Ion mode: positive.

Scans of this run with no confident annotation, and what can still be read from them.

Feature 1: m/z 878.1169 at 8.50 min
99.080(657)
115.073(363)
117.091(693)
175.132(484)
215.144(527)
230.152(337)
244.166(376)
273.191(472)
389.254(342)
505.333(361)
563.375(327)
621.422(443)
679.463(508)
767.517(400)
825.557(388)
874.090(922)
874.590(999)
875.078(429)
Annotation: Small ions: 117.091 C6H13O2+, 99.080 C6H11O+.

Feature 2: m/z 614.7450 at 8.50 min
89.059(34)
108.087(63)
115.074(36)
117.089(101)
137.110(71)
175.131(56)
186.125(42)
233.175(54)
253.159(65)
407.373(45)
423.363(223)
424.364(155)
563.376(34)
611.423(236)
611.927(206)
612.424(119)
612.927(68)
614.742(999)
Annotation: Small ions: 89.059 C4H9O2+.

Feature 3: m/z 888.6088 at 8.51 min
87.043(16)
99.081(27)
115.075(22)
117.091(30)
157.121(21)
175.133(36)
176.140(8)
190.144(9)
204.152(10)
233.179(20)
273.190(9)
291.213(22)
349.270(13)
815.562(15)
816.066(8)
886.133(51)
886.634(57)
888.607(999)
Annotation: Small ions: 117.091 C6H13O2+.

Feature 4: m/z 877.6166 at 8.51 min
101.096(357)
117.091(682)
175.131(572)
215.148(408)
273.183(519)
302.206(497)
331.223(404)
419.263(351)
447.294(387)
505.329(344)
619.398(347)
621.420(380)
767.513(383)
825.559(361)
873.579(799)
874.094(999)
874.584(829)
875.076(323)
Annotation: Small ions: 117.091 C6H13O2+, 101.096 C6H13O+.

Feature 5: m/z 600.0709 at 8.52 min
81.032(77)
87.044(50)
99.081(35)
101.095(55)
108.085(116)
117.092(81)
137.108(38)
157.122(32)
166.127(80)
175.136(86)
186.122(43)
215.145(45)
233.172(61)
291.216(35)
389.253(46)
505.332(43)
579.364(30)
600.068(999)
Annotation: Small ions: 137.108 C8H13N2+, 99.081 C6H11O+, 87.044 C4H7O2+.

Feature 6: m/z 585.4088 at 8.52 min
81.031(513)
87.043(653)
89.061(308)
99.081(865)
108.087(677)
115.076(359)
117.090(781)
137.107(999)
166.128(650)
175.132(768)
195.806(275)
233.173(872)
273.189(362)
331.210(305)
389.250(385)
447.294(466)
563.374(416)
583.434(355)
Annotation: Small ions: 137.107 C8H13N2+, 115.076 C6H11O2+, 99.081 C6H11O+, 87.043 C4H7O2+.

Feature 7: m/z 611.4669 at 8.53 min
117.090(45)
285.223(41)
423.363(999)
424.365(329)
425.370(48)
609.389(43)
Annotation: Tentative composition C39H63O5+. A better scan would help confirm this.

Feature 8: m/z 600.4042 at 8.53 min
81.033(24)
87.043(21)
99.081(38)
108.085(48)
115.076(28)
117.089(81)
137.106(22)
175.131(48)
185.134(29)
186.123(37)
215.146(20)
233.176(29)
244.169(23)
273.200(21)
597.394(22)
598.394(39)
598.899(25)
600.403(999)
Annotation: Small ions: 137.106 C8H13N2+, 115.076 C6H11O2+.

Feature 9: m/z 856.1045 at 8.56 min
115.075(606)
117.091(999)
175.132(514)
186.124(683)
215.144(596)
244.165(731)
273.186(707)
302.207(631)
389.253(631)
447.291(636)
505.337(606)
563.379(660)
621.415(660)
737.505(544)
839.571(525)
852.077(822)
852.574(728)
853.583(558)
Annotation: Small ions: 117.091 C6H13O2+.

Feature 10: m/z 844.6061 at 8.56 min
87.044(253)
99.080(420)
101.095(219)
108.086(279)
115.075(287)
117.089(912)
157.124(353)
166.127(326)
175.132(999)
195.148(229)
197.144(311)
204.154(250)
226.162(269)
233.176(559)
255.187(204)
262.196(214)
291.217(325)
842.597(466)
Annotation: Small ions: 115.075 C6H11O2+, 99.080 C6H11O+, 87.044 C4H7O2+.

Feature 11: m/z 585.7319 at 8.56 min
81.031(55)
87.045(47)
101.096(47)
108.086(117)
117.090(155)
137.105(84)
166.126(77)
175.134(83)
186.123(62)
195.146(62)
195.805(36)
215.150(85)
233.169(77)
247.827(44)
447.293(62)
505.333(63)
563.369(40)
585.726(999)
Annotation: Small ions: 101.096 C6H13O+.

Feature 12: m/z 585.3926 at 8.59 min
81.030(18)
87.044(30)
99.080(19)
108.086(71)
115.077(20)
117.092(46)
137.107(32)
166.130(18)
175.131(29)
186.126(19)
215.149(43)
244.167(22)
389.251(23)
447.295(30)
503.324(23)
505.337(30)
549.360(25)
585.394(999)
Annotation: Small ions: 137.107 C8H13N2+, 99.080 C6H11O+, 87.044 C4H7O2+.

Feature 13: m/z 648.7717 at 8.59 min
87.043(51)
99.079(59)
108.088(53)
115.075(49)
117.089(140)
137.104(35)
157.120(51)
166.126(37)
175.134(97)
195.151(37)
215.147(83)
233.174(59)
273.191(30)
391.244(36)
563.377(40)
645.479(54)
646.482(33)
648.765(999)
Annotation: Small ions: 87.043 C4H7O2+.

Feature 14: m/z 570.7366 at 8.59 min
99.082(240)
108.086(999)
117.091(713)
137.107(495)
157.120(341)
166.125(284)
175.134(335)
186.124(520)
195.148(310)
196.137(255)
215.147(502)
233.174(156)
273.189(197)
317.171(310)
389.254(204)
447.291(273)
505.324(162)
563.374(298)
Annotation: Small ions: 137.107 C8H13N2+, 117.091 C6H13O2+.

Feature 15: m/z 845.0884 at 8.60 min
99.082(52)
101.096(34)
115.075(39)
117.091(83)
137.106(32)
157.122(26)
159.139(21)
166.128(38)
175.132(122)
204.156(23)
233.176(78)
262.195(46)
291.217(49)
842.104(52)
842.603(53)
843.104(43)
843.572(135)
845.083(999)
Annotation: Small ions: 157.122 C9H17O2+, 137.106 C8H13N2+, 117.091 C6H13O2+, 115.075 C6H11O2+, 101.096 C6H13O+.

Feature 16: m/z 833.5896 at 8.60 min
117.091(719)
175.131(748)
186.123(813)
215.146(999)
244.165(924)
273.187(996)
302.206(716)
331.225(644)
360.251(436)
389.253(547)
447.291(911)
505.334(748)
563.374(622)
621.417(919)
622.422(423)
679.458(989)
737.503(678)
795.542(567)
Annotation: Small ions: 117.091 C6H13O2+.

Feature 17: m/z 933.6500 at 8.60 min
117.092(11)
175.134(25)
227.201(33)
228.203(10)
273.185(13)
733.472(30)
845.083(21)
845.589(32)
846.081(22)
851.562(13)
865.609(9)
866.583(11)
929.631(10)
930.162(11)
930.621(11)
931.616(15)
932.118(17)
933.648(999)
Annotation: Tentative composition C48H94NaO15+. Another ion of the same compound would help confirm this.

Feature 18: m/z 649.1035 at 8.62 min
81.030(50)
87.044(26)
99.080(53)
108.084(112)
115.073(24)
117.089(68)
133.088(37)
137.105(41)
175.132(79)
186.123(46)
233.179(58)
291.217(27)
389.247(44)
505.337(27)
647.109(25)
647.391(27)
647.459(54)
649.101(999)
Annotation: Small ions: 87.044 C4H7O2+.

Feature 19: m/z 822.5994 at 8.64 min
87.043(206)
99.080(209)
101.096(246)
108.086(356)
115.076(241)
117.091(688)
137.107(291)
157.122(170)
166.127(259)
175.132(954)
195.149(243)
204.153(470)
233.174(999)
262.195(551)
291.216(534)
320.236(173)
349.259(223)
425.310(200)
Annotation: Tentative composition C47H85NO8P+.
Peak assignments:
- 87.043 C4H7O2+
- 99.080 C6H11O+
- 101.096 C6H13O+
- 115.076 C6H11O2+
- 117.091 C6H13O2+
- 157.122 C9H17O2+
- 175.132 C9H19O3+
- 233.174 C12H25O4+
- 291.216 C15H31O5+

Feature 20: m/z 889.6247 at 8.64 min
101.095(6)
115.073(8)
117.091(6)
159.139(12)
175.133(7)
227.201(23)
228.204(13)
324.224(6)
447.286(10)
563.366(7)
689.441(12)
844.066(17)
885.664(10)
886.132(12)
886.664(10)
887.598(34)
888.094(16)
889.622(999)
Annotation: Tentative composition C46H90NaO14+. A better scan would help confirm this.

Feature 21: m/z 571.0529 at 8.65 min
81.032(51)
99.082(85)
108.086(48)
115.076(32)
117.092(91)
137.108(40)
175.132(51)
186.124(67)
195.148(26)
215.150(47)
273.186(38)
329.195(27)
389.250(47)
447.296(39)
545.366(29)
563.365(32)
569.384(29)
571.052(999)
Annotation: Small ions: 115.076 C6H11O2+.

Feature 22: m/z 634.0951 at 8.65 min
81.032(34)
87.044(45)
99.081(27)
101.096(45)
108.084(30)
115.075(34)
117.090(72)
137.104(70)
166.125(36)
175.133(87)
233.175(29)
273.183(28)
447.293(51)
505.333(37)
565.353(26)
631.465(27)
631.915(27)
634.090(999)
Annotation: Small ions: 101.096 C6H13O+, 87.044 C4H7O2+.

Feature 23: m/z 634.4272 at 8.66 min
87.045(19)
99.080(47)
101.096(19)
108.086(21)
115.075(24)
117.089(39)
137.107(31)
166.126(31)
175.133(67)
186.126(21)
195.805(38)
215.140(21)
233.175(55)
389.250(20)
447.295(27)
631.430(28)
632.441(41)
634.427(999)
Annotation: Small ions: 137.107 C8H13N2+, 115.075 C6H11O2+, 87.045 C4H7O2+.

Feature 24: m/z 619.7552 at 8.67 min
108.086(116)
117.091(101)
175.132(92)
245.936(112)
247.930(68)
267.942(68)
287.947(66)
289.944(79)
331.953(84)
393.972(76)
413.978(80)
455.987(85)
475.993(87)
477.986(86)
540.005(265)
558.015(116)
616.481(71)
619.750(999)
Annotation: Reads as inorganic or metal-containing ion. A better scan would help confirm this. Confidence 0.77.

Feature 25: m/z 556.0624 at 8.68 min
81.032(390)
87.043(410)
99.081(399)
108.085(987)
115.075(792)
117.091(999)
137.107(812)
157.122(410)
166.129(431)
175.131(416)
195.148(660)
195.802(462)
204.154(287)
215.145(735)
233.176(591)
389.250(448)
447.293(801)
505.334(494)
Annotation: Small ions: 157.122 C9H17O2+, 137.107 C8H13N2+, 99.081 C6H11O+.
